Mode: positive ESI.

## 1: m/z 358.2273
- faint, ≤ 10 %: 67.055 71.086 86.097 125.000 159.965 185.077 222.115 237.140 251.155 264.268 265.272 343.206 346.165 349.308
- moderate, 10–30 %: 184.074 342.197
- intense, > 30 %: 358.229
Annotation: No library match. No confident formula. Small ions: 86.097 C5H12N+, 71.086 C5H11+, 67.055 C5H7+. Eluted at 330 s.

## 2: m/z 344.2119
- faint, ≤ 10 %: 57.071 [C4H9+] 71.086 120.081 222.116 223.123 [C15H15N2+] 237.139 [C16H17N2+] 240.233 299.155 300.162 301.171 [C21H21N2+ loss of C2H5N] 302.178 314.166 [C21H20N3+ loss of C2H6] 329.189 [C22H23N3+•]
- moderate, 10–30 %: 241.236 328.181 [C22H22N3+ loss of CH4]
- intense, > 30 %: 344.213 [precursor]
Annotation: Ion formula probably C23H26N3+. Confidence 0.63. Eluted at 162 s.
Chance of each structure for C23H25N3 [M+H]+: Methyl violet 2B free base, CN(C)c1ccc(C(=C2C=CC(=N)C=C2)c2ccc(N(C)C)cc2)cc1: 0.36; CN=C1C=CC(=C(c2ccc(NC)cc2)c2ccc(N(C)C)cc2)C=C1: 0.10; CC1=CC(=C(c2ccc(N(C)C)cc2)c2ccc(N)c(C)c2)C=CC1=N (in silico): 0.03; none of these: 0.51

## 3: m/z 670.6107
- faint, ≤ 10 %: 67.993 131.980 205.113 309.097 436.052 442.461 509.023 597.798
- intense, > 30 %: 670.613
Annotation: Ion formula C42H81NNaO3+; adduct and structure open. Another ion of the same compound would help confirm this. Eluted at 323 s.

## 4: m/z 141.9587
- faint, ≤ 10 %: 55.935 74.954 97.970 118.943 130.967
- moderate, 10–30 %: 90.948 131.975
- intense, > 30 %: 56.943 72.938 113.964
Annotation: Likely inorganic or metal-containing ion. Confidence 0.80. Eluted at 450 s.

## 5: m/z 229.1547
- faint, ≤ 10 %: 55.055 [C4H7+] 57.071 [C4H9+] 67.055 [C5H7+] 69.071 [C5H9+] 72.082 [C4H10N+] 79.056 [C6H7+] 81.071 [C6H9+] 89.941 91.055 95.086 [C7H11+] 105.071 [C8H9+] 107.951 109.102 [C8H13+] 115.965 125.962 132.069 149.013 187.918 190.935 200.919 205.928
- moderate, 10–30 %: 130.967 147.092 [C9H11N2+ loss of C2H10O3] 229.158 [precursor]
- intense, > 30 %: 70.066 [C4H8N+] 86.097 [C5H12N+] 116.071 [C5H10NO2+] 148.978
Annotation: Tentatively H-Ile-Pro-OH, CCC(C)C(N)C(=O)N1CCCC1C(=O)O or a related isomer (C11H20N2O3, [M+H]+). Class: Carboxylic acids and derivatives. Confidence 0.56. Eluted at 83 s.
Chance of each structure for C11H20N2O3 [M+H]+: H-Ile-Pro-OH, CCC(C)C(N)C(=O)N1CCCC1C(=O)O: 0.24; Leucylproline, CC(C)CC(N)C(=O)N1CCCC1C(=O)O: 0.14; none of these: 0.62

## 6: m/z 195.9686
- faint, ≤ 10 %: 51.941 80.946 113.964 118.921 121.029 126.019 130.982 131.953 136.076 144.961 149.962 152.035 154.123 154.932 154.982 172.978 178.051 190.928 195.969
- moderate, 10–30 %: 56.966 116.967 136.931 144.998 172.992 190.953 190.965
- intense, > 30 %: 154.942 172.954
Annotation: Likely inorganic or metal-containing ion. Confidence 0.80. Eluted at 36 s.

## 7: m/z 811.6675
- faint, ≤ 10 %: 60.082 [C3H10N+] 71.074 98.985 104.108 146.982 185.077
- moderate, 10–30 %: 125.000 [C2H6O4P+]
- intense, > 30 %: 86.097 [C5H12N+] 184.074 [C5H15NO4P+]
Annotation: Probably SM 42:3;O2, C47H91N2O6P, as [M+H]+. Confidence 0.78. Eluted at 333 s.

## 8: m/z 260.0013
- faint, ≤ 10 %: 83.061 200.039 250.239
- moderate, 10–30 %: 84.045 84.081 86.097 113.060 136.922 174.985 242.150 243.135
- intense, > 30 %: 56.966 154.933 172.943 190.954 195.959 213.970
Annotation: Likely inorganic or metal-containing ion. Confidence 0.80. Eluted at 49 s.

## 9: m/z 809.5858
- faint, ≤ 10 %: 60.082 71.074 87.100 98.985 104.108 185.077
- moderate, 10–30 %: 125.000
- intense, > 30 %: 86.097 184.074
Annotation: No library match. No confident formula. Small ions: 86.097 C5H12N+, 60.082 C3H10N+. Eluted at 249 s.

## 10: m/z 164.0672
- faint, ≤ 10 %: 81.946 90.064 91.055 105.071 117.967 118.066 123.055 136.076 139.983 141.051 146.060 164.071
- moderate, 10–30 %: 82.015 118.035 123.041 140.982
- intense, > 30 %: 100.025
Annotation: Probably not a sample metabolite as such: magnesium adduct ion, MgC6H10N3O+. Confidence 0.56. Eluted at 145 s.

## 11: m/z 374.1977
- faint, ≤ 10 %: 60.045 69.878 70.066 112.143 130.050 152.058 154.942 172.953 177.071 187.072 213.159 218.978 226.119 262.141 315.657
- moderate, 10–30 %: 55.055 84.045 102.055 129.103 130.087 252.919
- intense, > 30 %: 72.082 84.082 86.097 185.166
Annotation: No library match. No confident formula. Small ions: 102.055 C4H8NO2+, 86.097 C5H12N+, 84.082 C5H10N+, 84.045 C4H6NO+, 72.082 C4H10N+, 70.066 C4H8N+, 60.045 C2H6NO+, 55.055 C4H7+. Eluted at 38 s.

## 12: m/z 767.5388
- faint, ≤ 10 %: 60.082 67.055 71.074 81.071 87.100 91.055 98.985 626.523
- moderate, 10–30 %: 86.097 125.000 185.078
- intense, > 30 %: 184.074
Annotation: Ion formula probably C43H77NO8P+. The selected precursor is its M+1 isotope peak. Confidence 0.78. Eluted at 238 s.

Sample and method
Source: Mus musculus
Instrument: Q Exactive Plus
Sample: extract: methanol-water then dichloromethane-methanol; treatment: influenza A virus infection; health: influenza; latitude and longitude as deposited: 35.19 N, 97.44 W; method: C8 reverse phase, positive polarity, ddMS2, Q Exactive Plus; material: lung tissue
Project: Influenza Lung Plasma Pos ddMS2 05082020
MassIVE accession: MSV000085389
